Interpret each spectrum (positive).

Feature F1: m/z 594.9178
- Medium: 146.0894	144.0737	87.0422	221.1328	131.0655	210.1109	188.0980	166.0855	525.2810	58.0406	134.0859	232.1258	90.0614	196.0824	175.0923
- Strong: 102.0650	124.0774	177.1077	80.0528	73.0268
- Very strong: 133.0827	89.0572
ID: By mass alone: 87.0422 C4H7O2+, 73.0268 C3H5O2+. No formula scored well. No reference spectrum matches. Eluted at 5.0 min.

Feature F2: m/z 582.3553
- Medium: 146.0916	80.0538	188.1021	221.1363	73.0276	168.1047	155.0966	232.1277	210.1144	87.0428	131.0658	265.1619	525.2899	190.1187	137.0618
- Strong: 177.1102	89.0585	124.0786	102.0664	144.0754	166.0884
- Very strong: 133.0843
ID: By mass alone: 89.0585 C4H9O2+, 87.0428 C4H7O2+, 73.0276 C3H5O2+. Often a marker: 89.0585 (polyethylene glycol unit); isomers are possible. No formula scored well. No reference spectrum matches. Eluted at 5.0 min.

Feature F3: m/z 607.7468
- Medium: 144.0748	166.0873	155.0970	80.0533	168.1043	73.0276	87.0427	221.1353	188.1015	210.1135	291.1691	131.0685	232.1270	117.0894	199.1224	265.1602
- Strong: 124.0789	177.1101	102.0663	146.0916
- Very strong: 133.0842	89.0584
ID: By mass alone: 89.0584 C4H9O2+, 87.0427 C4H7O2+, 73.0276 C3H5O2+. Often a marker: 89.0584 (polyethylene glycol unit); isomers are possible. No formula scored well. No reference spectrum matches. Eluted at 5.0 min.

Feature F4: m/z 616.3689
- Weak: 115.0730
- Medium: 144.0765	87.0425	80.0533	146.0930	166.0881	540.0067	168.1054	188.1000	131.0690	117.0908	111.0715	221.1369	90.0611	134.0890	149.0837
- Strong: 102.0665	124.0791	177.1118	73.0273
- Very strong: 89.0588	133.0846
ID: By mass alone: 117.0908 C6H13O2+, 89.0588 C4H9O2+, 87.0425 C4H7O2+, 73.0273 C3H5O2+. Often a marker: 89.0588 (polyethylene glycol unit); isomers are possible. No formula scored well. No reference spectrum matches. Eluted at 5.0 min.

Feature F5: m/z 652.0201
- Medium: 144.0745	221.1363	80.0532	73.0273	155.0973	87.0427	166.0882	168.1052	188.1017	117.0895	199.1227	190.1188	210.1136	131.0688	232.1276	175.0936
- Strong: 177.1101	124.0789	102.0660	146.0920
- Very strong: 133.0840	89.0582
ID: By mass alone: 144.0745 C5H10N3O2+, 89.0582 C4H9O2+, 87.0427 C4H7O2+, 73.0273 C3H5O2+. Often a marker: 89.0582 (polyethylene glycol unit); isomers are possible. No formula scored well. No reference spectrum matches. Eluted at 5.0 min.

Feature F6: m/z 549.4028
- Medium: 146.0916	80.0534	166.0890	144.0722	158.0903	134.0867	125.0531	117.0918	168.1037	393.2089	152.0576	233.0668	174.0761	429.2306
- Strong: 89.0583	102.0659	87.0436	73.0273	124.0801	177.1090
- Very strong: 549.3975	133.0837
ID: Best ion formula, uncertain: C29H57O9+. Confidence 0.56. Eluted at 5.0 min.
Fragment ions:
- 549.3975: C29H57O9+ (precursor)
- 393.2089: C18H33O9+
- 133.0837: C6H13O3+
- 89.0583: C4H9O2+
- 87.0436: C4H7O2+
- 73.0273: C3H5O2+

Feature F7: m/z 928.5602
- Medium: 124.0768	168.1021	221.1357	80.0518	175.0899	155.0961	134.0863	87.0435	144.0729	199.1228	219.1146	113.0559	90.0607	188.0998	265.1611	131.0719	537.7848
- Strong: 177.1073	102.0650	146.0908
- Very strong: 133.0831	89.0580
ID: By mass alone: 89.0580 C4H9O2+, 87.0435 C4H7O2+. Often a marker: 89.0580 (polyethylene glycol unit); isomers are possible. No formula scored well. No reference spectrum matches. Eluted at 5.1 min.

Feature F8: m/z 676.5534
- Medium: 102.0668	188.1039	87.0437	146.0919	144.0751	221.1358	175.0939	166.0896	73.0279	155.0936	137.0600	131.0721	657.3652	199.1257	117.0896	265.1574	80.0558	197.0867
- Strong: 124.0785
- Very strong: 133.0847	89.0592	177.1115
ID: By mass alone: 89.0592 C4H9O2+, 87.0437 C4H7O2+, 73.0279 C3H5O2+. Often a marker: 89.0592 (polyethylene glycol unit); isomers are possible. No formula scored well. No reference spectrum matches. Eluted at 5.0 min.

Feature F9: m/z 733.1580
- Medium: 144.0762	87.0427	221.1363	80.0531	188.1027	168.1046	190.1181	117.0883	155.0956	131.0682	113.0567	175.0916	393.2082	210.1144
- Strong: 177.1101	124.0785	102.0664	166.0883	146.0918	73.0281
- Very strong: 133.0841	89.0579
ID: By mass alone: 89.0579 C4H9O2+, 87.0427 C4H7O2+, 73.0281 C3H5O2+. Often a marker: 89.0579 (polyethylene glycol unit); isomers are possible. No formula scored well. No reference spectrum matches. Eluted at 5.0 min.

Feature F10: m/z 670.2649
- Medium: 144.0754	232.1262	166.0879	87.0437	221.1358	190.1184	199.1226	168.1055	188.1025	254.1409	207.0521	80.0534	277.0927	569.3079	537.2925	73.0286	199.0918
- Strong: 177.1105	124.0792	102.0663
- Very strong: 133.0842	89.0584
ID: By mass alone: 89.0584 C4H9O2+, 87.0437 C4H7O2+, 73.0286 C3H5O2+. Often a marker: 89.0584 (polyethylene glycol unit); isomers are possible. No formula scored well. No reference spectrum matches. Eluted at 5.0 min.

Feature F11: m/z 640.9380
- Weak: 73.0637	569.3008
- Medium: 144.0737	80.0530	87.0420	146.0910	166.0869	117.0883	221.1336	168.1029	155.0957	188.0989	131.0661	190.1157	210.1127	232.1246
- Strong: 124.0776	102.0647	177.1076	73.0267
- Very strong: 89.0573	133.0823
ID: By mass alone: 87.0420 C4H7O2+, 73.0267 C3H5O2+. No formula scored well. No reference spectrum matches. Eluted at 5.1 min.

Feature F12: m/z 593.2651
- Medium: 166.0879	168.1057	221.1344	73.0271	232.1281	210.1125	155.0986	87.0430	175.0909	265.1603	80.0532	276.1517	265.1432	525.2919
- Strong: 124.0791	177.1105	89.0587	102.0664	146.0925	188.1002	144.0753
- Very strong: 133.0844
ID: By mass alone: 89.0587 C4H9O2+, 87.0430 C4H7O2+, 73.0271 C3H5O2+. Often a marker: 89.0587 (polyethylene glycol unit); isomers are possible. No formula scored well. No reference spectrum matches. Eluted at 5.0 min.

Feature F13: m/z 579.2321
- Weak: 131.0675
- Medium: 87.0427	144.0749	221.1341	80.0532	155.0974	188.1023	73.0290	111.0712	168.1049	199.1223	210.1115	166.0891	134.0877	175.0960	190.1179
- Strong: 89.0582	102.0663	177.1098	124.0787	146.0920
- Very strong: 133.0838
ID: By mass alone: 89.0582 C4H9O2+, 87.0427 C4H7O2+, 73.0290 C3H5O2+. Often a marker: 89.0582 (polyethylene glycol unit); isomers are possible. No formula scored well. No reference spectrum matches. Eluted at 5.0 min.

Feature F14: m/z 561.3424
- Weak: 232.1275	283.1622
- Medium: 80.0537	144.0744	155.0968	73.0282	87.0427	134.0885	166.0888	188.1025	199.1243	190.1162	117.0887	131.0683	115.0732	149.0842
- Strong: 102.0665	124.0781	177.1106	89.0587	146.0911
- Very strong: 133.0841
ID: By mass alone: 144.0744 C5H10N3O2+, 89.0587 C4H9O2+, 87.0427 C4H7O2+, 73.0282 C3H5O2+. Often a marker: 89.0587 (polyethylene glycol unit); isomers are possible. No formula scored well. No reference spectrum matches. Eluted at 5.0 min.

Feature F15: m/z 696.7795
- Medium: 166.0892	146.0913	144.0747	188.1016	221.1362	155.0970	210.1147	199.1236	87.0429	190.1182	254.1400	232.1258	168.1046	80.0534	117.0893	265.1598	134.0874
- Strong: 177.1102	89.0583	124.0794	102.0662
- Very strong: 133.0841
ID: By mass alone: 144.0747 C5H10N3O2+, 89.0583 C4H9O2+, 87.0429 C4H7O2+. Often a marker: 89.0583 (polyethylene glycol unit); isomers are possible. No formula scored well. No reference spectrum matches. Eluted at 5.0 min.

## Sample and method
Organism: Homo sapiens
Mass spectrometer: maXis
Study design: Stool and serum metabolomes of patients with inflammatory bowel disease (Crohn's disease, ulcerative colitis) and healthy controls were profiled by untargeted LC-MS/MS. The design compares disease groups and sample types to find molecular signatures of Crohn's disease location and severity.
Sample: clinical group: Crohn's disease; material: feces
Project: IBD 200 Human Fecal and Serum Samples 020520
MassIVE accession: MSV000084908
